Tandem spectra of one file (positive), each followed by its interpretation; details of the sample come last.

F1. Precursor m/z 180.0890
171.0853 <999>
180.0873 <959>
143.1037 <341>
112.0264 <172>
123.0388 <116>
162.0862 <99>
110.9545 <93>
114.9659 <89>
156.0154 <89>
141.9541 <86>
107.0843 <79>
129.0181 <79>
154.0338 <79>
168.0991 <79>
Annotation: Mass differences fit C5H8 to 112.0264. No confident formula. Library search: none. RT = 1.4 min

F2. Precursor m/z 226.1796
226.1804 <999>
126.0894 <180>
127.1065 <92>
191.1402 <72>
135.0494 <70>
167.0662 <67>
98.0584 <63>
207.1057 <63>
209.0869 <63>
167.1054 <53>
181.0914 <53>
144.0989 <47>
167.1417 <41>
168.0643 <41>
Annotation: Tentative composition C13H24NO2+. RT = 2.2 min

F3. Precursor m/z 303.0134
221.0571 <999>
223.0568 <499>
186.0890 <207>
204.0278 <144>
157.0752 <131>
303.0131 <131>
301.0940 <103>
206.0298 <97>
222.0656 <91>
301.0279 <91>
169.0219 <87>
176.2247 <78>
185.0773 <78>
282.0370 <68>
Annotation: Mass differences fit SO3 to 223.0568. By mass alone: 169.0219 C6H5N2O4+. No confident formula. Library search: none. RT = 0.9 min

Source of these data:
Organism or sample type: Homo sapiens
Acquired on: maXis
Material: skin
Clinical group: healthy
Dataset: DrugMetabolism
Keywords: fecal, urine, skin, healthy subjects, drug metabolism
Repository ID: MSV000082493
